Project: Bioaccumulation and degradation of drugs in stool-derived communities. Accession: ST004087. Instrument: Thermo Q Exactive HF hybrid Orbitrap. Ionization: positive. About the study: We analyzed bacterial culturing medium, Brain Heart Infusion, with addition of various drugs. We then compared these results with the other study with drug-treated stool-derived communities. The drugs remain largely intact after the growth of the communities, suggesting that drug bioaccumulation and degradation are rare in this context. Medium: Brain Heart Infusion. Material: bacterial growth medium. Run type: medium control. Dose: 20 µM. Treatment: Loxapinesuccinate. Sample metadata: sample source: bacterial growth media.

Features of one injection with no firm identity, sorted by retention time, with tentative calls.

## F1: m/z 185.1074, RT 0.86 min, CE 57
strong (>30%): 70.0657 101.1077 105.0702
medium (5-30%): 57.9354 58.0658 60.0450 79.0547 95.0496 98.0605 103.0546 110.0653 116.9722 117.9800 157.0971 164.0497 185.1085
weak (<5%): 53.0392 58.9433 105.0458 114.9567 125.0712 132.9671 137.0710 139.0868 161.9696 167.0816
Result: Tentatively 1-[(3-methylphenyl)methyl]pyrazin-1-ium, Cc1cccc(C[n+]2ccncc2)c1 or a related isomer (C12H13N2, [M]+). The spectrum may be mixed.
Peak assignments: 185.1085 = precursor; 105.0702 = C8H9+ (C4H4N2 lost); 103.0546 = C8H7+ (C4H6N2 lost); 79.0547 = C6H7+; 70.0657 = C4H8N+; 58.0658 = C3H8N+
Candidates for C12H13N2 [M]+, with the chance of each: 1-[(3-methylphenyl)methyl]pyrazin-1-ium, Cc1cccc(C[n+]2ccncc2)c1, p=0.43; 1-[(4-methylphenyl)methyl]pyrazin-1-ium, Cc1ccc(C[n+]2ccncc2)cc1, p=0.14; 1-[(2-methylphenyl)methyl]pyrazin-1-ium, Cc1ccccc1C[n+]1ccncc1, p=0.07; 1-(2-phenylethyl)pyrazin-1-ium, c1ccc(CC[n+]2ccncc2)cc1, p=0.04; other, p=0.32

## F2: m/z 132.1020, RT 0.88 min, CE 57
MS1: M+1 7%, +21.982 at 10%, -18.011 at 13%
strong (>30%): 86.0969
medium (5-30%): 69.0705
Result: Tentatively Isoleucine, CCC(C)C(N)C(=O)O or a related isomer (C6H13NO2, [M+H]+). Likely class: Carboxylic acids and derivatives.
Peak assignments: 86.0969 = C5H12N+ (CH2O2 lost); 69.0705 = C5H9+ (CH5NO2 lost)
Candidates for C6H13NO2 [M+H]+, with the chance of each: Isoleucine, CCC(C)C(N)C(=O)O, p=0.26; Leucine, CC(C)CC(N)C(=O)O, p=0.09; Norleucine, CCCCC(N)C(=O)O, p=0.03; other, p=0.62

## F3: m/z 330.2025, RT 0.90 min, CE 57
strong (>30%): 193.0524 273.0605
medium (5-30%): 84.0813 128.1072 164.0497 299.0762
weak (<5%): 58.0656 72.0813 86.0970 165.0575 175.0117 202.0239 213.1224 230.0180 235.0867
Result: Composition C15H28N3O5+; not identified further. A better scan would help confirm this. Some main peaks are unassigned, so the spectrum may be mixed. The spectrum may be mixed.

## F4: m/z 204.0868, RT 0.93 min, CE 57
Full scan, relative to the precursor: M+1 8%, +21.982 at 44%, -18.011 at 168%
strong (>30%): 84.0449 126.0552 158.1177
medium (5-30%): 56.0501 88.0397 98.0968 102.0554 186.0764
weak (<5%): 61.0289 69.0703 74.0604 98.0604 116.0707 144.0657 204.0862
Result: Composition C8H14NO5+; not identified further.
Peak assignments: 204.0862 = precursor; 186.0764 = C8H12NO4+ (H2O lost); 144.0657 = C6H10NO3+ (C2H4O2 lost); 126.0552 = C6H8NO2+ (C2H6O3 lost); 102.0554 = C4H8NO2+; 98.0968 = C6H12N+; 88.0397 = C3H6NO2+; 84.0449 = C4H6NO+; 56.0501 = C3H6N+
Candidates, with the chance of each: N-acetylglucosamine, CC(=O)NC1C(O)OC(CO)C(O)C1O as [M+H-H2O]+, p=0.21; CC1=NC2C(O1)OC(CO)C(O)C2O as [M+H]+, p=0.07; CC(=O)NC1C2OCC(O2)C(O)C1O as [M+H]+, p=0.06; 2-Acetamidoglucal, CC(=O)NC1=COC(CO)C(O)C1O as [M+H]+, p=0.03; other, p=0.63

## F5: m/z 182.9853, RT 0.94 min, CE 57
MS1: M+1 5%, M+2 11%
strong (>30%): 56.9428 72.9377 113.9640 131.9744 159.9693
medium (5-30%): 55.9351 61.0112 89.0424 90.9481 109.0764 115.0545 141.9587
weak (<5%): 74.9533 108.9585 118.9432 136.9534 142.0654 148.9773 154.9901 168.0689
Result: Likely inorganic or metal-containing ion.

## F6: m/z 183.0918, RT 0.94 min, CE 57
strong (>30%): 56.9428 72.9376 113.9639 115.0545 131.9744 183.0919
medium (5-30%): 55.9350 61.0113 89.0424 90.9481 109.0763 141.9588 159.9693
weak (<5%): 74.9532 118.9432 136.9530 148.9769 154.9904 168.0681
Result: Tentative composition C12H11N2+. Some main peaks are unassigned, so the spectrum may be mixed. The spectrum may be mixed.

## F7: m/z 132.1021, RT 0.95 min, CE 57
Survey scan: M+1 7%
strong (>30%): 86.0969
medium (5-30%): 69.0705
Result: Composition C6H14NO2+; not identified further. Likely class: Carboxylic acids and derivatives. May be an in-source fragment.
Peak assignments: 86.0969 = C5H12N+ (CH2O2 lost); 69.0705 = C5H9+ (CH5NO2 lost)

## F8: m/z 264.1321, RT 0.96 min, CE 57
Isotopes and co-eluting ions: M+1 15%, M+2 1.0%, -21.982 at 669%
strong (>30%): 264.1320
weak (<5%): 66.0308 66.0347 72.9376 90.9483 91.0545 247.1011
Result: Tentatively CC(C)CC1NC(=O)C(CCC(N)=O)NC1=O or a related isomer (C11H19N3O3, [M+Na]+). Likely class: Carboxylic acids and derivatives. This ion alone may not settle the call.
Peak assignments: 264.1320 = precursor; 91.0545 = C7H7+; 66.0347 = C4H4N+; 66.0308 = C2H5NNa+
